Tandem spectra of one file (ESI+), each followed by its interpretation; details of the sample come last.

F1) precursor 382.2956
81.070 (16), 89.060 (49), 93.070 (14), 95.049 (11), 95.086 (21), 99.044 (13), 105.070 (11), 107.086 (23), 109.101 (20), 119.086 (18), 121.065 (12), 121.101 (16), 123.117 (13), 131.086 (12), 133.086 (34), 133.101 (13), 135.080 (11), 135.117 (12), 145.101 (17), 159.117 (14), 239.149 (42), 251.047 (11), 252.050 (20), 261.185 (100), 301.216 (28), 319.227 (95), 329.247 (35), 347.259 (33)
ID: C22H40NO4+; most likely C22H36O4 as [M+NH4]+. No structure assigned. (p = 0.88). Observed at 9.7 min.
Peaks:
- 347.259: C22H35O3+
- 329.247: C22H33O2+
- 319.227: C20H31O3+
- 301.216: C20H29O2+
- 159.117: C12H15+
- 135.117: C10H15+
- 131.086: C10H11+
- 123.117: C9H15+
- 121.065: C8H9O+
- 119.086: C9H11+
- 109.101: C8H13+
- 107.086: C8H11+
- 105.070: C8H9+
- 99.044: C5H7O2+
- 95.086: C7H11+
- 95.049: C6H7O+
- 93.070: C7H9+
- 81.070: C6H9+

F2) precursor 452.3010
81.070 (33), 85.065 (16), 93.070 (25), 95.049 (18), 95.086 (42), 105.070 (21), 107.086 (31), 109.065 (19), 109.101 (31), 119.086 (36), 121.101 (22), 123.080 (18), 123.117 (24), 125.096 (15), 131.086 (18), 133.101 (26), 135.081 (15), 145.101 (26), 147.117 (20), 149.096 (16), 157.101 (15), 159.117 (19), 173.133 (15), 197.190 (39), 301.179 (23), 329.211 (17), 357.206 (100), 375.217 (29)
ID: Tentative composition C25H42NO6+. (p = 0.85). Observed at 9.8 min.
Peaks:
- 375.217: C22H31O5+
- 357.206: C22H29O4+
- 197.190: C13H25O+
- 173.133: C13H17+
- 159.117: C12H15+
- 157.101: C12H13+
- 149.096: C10H13O+
- 147.117: C11H15+
- 131.086: C10H11+
- 125.096: C8H13O+
- 123.117: C9H15+
- 123.080: C8H11O+
- 119.086: C9H11+
- 109.101: C8H13+
- 109.065: C7H9O+
- 107.086: C8H11+
- 105.070: C8H9+
- 95.086: C7H11+
- 95.049: C6H7O+
- 93.070: C7H9+
- 85.065: C5H9O+
- 81.070: C6H9+

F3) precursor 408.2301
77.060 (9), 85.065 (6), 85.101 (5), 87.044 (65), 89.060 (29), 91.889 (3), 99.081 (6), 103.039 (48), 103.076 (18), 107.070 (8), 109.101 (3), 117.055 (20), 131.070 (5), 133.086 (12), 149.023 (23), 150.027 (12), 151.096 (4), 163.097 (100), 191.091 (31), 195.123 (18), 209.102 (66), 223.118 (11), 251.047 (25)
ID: Low-mass fragments fit 163.097 C7H15O4+, 131.070 C6H11O3+, 117.055 C5H9O3+, 107.070 C4H11O3+, 103.076 C5H11O2+, 103.039 C4H7O3+, 99.081 C6H11O+, 89.060 C4H9O2+, 87.044 C4H7O2+, 85.065 C5H9O+, 77.060 C3H9O2+. Often a marker: 89.060 (polyethylene glycol unit); isomers are possible. Observed at 10.9 min.

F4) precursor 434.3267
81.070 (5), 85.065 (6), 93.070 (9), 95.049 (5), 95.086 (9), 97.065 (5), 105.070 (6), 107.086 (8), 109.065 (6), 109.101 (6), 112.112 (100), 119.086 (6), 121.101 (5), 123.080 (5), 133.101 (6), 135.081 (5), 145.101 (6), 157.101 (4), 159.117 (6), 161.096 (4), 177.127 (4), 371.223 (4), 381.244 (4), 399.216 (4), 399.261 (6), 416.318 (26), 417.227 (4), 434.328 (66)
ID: The ion is C26H44NO4+. This scan alone may not settle the call. (p = 0.97). Observed at 9.5 min.
Peaks:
- 434.328: C26H44NO4+ (precursor)
- 177.127: C12H17O+
- 159.117: C12H15+
- 157.101: C12H13+
- 123.080: C8H11O+
- 119.086: C9H11+
- 112.112: C7H14N+
- 109.101: C8H13+
- 109.065: C7H9O+
- 107.086: C8H11+
- 105.070: C8H9+
- 97.065: C6H9O+
- 95.086: C7H11+
- 95.049: C6H7O+
- 93.070: C7H9+
- 85.065: C5H9O+
- 81.070: C6H9+

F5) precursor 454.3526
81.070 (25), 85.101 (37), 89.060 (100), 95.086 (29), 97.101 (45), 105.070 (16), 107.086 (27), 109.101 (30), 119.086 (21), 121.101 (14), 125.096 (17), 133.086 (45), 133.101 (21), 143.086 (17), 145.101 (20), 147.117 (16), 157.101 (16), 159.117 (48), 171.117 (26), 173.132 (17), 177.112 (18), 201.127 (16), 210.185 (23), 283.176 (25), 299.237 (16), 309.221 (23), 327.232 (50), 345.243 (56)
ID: Low-mass fragments fit 171.117 C13H15+, 159.117 C12H15+, 157.101 C12H13+, 147.117 C11H15+, 143.086 C11H11+, 125.096 C8H13O+, 119.086 C9H11+, 109.101 C8H13+, 107.086 C8H11+, 105.070 C8H9+, 97.101 C7H13+, 95.086 C7H11+, 89.060 C4H9O2+, 85.101 C6H13+, 81.070 C6H9+. Often a marker: 89.060 (polyethylene glycol unit); isomers are possible. Observed at 10.5 min.

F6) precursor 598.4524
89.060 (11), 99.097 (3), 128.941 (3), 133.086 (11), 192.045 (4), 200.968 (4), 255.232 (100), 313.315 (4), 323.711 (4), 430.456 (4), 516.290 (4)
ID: [M+NH4]+ of C30H60O10; probably CCCCCCCCCCCCCC(=O)OCCOCCOCCOCCOCCOCCOCCOCCO or a near isomer. Likely class: Fatty Acyls. (p = 0.71). Observed at 10.9 min.
Structure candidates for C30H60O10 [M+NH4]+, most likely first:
- CCCCCCCCCCCCCC(=O)OCCOCCOCCOCCOCCOCCOCCOCCO (0.71)
- not listed (0.29)
Peaks:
- 255.232: C16H31O2+
- 89.060: C4H9O2+

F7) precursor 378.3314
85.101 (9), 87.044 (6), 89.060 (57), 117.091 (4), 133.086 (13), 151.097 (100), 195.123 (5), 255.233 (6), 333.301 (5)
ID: Low-mass fragments fit 151.097 C6H15O4+, 89.060 C4H9O2+, 87.044 C4H7O2+, 85.101 C6H13+. Often a marker: 89.060 (polyethylene glycol unit); isomers are possible. Observed at 11.0 min.

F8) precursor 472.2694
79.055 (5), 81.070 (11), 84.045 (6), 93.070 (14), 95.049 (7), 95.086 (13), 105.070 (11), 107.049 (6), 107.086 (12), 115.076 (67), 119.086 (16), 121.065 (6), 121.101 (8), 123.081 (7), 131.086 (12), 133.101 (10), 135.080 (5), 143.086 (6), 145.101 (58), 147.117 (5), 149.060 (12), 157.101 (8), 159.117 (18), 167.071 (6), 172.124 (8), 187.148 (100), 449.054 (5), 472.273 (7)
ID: Tentative composition C27H38NO6+. (p = 0.72). Observed at 9.8 min.
Peaks:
- 472.273: C27H38NO6+ (precursor)
- 187.148: C14H19+
- 167.071: C9H11O3+
- 159.117: C12H15+
- 157.101: C12H13+
- 149.060: C9H9O2+
- 147.117: C11H15+
- 143.086: C11H11+
- 131.086: C10H11+
- 123.081: C8H11O+
- 121.065: C8H9O+
- 119.086: C9H11+
- 115.076: C6H11O2+
- 107.086: C8H11+
- 107.049: C7H7O+
- 105.070: C8H9+
- 95.086: C7H11+
- 95.049: C6H7O+
- 93.070: C7H9+
- 81.070: C6H9+
- 79.055: C6H7+

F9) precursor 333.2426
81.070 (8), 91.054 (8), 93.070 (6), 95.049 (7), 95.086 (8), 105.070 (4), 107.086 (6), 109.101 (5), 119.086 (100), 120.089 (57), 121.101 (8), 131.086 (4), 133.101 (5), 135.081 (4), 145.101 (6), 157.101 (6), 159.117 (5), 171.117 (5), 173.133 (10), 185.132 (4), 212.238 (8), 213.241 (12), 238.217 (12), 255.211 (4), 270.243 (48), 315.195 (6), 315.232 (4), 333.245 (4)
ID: Tentative composition C21H33O3+. Observed at 10.0 min.

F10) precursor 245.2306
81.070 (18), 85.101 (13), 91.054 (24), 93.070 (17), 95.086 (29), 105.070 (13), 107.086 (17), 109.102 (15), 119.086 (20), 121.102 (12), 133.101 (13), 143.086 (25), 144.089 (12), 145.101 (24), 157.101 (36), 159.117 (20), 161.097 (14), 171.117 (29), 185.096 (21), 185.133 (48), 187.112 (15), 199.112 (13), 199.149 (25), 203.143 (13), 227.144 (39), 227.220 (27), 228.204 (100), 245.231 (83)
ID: The ion is C14H30NO2+. What was isolated is the M+1 isotope of that ion. Observed at 9.7 min.

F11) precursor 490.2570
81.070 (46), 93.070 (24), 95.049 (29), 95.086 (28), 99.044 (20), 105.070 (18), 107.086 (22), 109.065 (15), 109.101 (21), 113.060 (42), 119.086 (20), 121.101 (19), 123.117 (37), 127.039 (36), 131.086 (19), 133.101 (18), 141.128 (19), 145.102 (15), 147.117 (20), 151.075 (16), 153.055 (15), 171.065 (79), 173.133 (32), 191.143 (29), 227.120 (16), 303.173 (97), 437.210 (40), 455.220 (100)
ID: Tentative composition C23H41NO8P+. This ion alone may not settle the call. (p = 0.67). Observed at 9.7 min.
Peaks:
- 455.220: C23H36O7P+
- 437.210: C23H34O6P+
- 303.173: C15H28O4P+
- 191.143: C13H19O+
- 173.133: C13H17+
- 171.065: C8H11O4+
- 153.055: C8H9O3+
- 151.075: C9H11O2+
- 147.117: C11H15+
- 141.128: C9H17O+
- 131.086: C10H11+
- 127.039: C6H7O3+
- 123.117: C9H15+
- 119.086: C9H11+
- 113.060: C6H9O2+
- 109.101: C8H13+
- 109.065: C7H9O+
- 107.086: C8H11+
- 105.070: C8H9+
- 99.044: C5H7O2+
- 95.086: C7H11+
- 95.049: C6H7O+
- 93.070: C7H9+
- 81.070: C6H9+

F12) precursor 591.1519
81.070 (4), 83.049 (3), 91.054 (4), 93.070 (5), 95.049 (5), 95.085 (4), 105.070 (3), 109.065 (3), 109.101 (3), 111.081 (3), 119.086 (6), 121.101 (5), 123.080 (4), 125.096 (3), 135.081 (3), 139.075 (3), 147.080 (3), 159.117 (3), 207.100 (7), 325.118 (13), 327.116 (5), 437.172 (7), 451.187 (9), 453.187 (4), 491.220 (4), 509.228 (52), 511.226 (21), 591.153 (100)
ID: Low-mass fragments fit 159.117 C12H15+, 139.075 C8H11O2+, 125.096 C8H13O+, 123.080 C8H11O+, 119.086 C9H11+, 111.081 C7H11O+, 109.101 C8H13+, 109.065 C7H9O+, 105.070 C8H9+, 95.085 C7H11+, 95.049 C6H7O+, 93.070 C7H9+, 91.054 C7H7+, 83.049 C5H7O+, 81.070 C6H9+. Observed at 9.7 min.

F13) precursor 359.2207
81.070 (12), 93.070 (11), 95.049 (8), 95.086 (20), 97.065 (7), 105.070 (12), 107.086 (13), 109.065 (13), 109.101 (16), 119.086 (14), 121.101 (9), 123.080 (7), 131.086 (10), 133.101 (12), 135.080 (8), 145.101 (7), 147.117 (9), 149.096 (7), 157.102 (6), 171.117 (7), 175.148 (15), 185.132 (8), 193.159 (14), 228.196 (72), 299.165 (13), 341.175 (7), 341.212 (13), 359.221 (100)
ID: Tentative composition C22H31O4+. This scan alone may not settle the call. (p = 0.88). Observed at 9.8 min.
Peaks:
- 359.221: C22H31O4+ (precursor)
- 341.212: C22H29O3+
- 299.165: C19H23O3+
- 193.159: C13H21O+
- 185.132: C14H17+
- 175.148: C13H19+
- 171.117: C13H15+
- 157.102: C12H13+
- 149.096: C10H13O+
- 147.117: C11H15+
- 131.086: C10H11+
- 123.080: C8H11O+
- 119.086: C9H11+
- 109.101: C8H13+
- 109.065: C7H9O+
- 107.086: C8H11+
- 105.070: C8H9+
- 97.065: C6H9O+
- 95.086: C7H11+
- 95.049: C6H7O+
- 93.070: C7H9+
- 81.070: C6H9+

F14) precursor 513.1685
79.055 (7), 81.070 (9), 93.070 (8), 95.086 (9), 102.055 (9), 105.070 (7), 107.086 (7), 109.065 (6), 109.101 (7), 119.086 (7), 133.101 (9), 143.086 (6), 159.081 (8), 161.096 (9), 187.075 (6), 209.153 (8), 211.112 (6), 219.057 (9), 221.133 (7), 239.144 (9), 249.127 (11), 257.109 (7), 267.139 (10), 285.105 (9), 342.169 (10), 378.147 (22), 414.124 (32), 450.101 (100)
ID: Low-mass fragments fit 143.086 C11H11+, 119.086 C9H11+, 109.101 C8H13+, 109.065 C7H9O+, 107.086 C8H11+, 105.070 C8H9+, 102.055 C4H8NO2+, 95.086 C7H11+, 93.070 C7H9+, 81.070 C6H9+, 79.055 C6H7+. Observed at 9.6 min.

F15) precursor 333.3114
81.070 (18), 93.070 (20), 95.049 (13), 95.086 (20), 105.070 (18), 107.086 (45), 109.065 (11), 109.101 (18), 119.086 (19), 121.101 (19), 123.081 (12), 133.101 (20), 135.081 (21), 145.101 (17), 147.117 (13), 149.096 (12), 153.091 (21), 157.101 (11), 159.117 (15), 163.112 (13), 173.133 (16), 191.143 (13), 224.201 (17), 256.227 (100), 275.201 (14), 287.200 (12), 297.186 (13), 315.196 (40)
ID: Low-mass fragments fit 123.081 C8H11O+, 119.086 C9H11+, 109.101 C8H13+, 109.065 C7H9O+, 107.086 C8H11+, 105.070 C8H9+, 95.086 C7H11+, 95.049 C6H7O+, 93.070 C7H9+, 81.070 C6H9+. Observed at 9.7 min.

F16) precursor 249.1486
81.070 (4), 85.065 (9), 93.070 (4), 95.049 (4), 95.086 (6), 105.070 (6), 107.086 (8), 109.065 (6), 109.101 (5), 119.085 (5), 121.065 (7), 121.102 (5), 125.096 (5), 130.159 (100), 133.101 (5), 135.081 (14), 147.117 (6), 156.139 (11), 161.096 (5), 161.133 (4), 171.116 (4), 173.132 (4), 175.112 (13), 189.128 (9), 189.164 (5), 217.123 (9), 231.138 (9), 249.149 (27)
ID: The ion is C15H21O3+. Some main peaks are unassigned, so the spectrum may be mixed. Observed at 9.9 min.

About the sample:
Source given for the study: Ocean Environmental Samples
Mass spectrometer: Q Exactive
Study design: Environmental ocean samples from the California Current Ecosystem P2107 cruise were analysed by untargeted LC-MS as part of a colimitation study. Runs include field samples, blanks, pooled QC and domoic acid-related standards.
This injection: method: Q Exactive
Project: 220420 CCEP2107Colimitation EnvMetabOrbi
Keywords: Ocean
